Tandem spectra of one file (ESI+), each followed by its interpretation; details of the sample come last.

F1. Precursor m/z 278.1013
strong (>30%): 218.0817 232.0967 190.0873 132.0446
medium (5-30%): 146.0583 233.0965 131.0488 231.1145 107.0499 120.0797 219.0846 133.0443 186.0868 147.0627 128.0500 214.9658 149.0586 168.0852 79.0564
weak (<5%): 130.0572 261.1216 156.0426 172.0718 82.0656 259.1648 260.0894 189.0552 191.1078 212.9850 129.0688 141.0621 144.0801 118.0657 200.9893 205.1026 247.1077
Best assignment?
Precursor loses CH2O2 to 232.0967, C5H8O4 to 146.0583, C6H10O4 to 132.0446. Small ions: 120.0797 C8H10N+. Formula: undetermined. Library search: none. Retention time: 2.1 min.

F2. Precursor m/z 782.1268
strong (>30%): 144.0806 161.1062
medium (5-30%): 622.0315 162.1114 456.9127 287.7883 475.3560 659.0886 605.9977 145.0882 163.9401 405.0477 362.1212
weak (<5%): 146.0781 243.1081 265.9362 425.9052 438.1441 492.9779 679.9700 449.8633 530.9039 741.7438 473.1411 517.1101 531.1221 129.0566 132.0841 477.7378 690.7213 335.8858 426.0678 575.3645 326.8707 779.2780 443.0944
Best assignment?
Small ions: 161.1062 C10H13N2+, 144.0806 C10H10N+. Formula: undetermined. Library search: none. Retention time: 2.0 min.

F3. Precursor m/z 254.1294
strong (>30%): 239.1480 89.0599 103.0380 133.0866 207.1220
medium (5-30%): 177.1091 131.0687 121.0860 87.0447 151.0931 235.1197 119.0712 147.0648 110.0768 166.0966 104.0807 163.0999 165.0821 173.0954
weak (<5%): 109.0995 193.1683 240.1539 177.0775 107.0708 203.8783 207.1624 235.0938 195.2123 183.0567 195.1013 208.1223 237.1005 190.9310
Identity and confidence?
Small ions: 166.0966 C8H12N3O+. Formula: undetermined. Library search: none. Retention time: 1.9 min.

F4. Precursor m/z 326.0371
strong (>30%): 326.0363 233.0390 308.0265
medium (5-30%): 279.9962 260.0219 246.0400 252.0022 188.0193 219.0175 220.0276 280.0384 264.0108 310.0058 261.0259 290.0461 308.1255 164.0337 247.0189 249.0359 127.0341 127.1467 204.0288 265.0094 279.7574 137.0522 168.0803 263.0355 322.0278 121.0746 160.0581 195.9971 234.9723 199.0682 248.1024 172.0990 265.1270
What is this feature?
Precursor loses H2O to 308.0265, C2H6O to 279.9962. Peaks explained: 310.0058 C10H8N5O3S2+, 308.0265 C11H10N5O2S2+, 260.0219 C10H6N5O2S+, 220.0276 C8H6N5OS+, 164.0337 C8H6NO3+. Tentative composition C11H12N5O3S2+. Retention time: 2.1 min.

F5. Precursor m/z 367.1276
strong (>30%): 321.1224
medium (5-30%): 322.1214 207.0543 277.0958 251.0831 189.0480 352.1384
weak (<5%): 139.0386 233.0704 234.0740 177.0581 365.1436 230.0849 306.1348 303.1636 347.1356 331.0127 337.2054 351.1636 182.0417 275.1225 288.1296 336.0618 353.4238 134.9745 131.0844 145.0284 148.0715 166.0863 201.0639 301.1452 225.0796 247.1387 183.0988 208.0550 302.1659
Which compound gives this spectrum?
Precursor loses CH2O2 to 321.1224. Tentative composition C20H19N2O5+. This scan alone may not settle the call. Estimated probability 0.80. Retention time: 2.2 min.

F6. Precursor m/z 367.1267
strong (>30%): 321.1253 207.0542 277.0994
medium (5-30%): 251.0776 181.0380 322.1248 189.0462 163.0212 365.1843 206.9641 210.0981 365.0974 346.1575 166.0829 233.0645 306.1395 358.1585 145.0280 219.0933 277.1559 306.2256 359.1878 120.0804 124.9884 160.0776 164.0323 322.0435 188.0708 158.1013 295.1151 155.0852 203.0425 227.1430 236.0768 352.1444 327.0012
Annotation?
Tentative composition C20H19N2O5+. This scan alone may not settle the call. Retention time: 2.2 min.

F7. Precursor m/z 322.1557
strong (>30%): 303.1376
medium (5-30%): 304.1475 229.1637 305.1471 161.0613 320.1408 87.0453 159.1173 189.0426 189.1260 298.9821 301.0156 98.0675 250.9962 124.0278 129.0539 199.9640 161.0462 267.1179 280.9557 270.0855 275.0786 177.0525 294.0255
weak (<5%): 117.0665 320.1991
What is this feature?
Tentative composition C19H20N3O2+. This scan alone may not settle the call. Retention time: 2.0 min.

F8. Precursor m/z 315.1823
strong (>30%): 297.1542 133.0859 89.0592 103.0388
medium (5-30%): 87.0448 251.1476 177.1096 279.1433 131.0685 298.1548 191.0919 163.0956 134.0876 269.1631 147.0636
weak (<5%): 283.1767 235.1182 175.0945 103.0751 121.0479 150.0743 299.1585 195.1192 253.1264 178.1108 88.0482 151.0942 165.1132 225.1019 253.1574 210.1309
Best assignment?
Reads as magnesium adduct ion (MgC15H31O3S+). Estimated probability 0.50. Retention time: 2.2 min.

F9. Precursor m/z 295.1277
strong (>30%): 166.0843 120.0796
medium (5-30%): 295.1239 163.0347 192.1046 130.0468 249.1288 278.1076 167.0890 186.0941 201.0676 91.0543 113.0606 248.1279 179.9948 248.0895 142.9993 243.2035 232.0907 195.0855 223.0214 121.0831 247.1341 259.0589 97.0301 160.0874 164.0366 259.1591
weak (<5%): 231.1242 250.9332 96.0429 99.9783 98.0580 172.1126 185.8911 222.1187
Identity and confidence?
Precursor loses C5H7NO3 to 166.0843. Main product ions: 163.0347 C4H7N2O5+, 120.0796 C8H10N+, 91.0543 C7H7+. Ion formula C14H19N2O5+; adduct and structure open. Retention time: 2.0 min.

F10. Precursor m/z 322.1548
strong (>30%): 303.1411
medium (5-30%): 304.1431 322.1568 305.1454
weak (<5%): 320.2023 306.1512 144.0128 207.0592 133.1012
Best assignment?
Tentative composition C19H20N3O2+. This scan alone may not settle the call. Retention time: 2.0 min.

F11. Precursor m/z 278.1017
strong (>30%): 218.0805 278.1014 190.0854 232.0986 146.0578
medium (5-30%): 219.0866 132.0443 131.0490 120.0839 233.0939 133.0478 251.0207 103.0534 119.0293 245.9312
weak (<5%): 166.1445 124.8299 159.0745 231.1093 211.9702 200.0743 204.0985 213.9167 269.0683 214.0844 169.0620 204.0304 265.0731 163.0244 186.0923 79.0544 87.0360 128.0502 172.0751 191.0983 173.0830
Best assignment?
Precursor loses C2H4O2 to 218.0805, C6H10O4 to 132.0443. Tentative composition C14H16NO5+. This scan alone may not settle the call. Estimated probability 0.88. Retention time: 2.1 min.

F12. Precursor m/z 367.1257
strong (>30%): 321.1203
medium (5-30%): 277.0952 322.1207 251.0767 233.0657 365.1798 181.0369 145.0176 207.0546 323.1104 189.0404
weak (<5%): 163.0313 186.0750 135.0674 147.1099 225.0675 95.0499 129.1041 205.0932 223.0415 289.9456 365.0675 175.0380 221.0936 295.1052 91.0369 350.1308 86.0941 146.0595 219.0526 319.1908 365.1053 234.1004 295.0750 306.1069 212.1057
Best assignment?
Precursor loses CH2O2 to 321.1203. Likely formula C18H17F3N2O3 ([M+H]+, ion C18H18F3N2O3+). This scan alone may not settle the call. Estimated probability 0.80. Retention time: 2.2 min.
Structure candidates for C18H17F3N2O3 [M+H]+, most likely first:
Ridogrel, O=C(O)CCCCON=C(c1cccnc1)c1cccc(C(F)(F)F)c1 (25%)
none of these (75%)

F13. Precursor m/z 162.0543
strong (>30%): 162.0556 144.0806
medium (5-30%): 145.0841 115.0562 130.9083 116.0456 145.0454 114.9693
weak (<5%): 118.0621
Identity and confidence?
Ion formula C9H8NO2+; adduct and structure open. May be an in-source fragment. Retention time: 2.1 min.

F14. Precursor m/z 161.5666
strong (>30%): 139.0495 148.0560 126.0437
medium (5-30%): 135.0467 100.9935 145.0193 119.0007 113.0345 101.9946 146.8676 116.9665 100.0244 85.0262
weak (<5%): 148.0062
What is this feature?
Formula: undetermined. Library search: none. Retention time: 2.2 min.

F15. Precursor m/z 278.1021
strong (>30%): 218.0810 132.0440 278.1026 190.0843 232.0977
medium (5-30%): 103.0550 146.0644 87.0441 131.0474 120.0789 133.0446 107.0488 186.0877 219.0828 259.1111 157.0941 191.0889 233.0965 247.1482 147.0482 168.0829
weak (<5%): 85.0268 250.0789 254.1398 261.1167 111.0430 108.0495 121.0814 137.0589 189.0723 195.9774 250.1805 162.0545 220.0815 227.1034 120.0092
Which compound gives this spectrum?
Precursor loses CH2O2 to 232.0977, C2H4O2 to 218.0810, C6H10O4 to 132.0440. Fragments: 218.0810 C12H12NO3+, 132.0440 C8H6NO+, 107.0488 C7H7O+, 87.0441 C4H7O2+. Tentative composition C14H16NO5+. Estimated probability 0.89. Retention time: 2.1 min.

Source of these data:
Sample origin: Homo sapiens
Mass spectrometer: maXis impact HD
Material: stool (fecal swab)
Extract: 90% ethanol-water
Method: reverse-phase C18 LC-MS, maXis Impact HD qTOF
Data set: American Gut Phase 1 - Metabolomics
MassIVE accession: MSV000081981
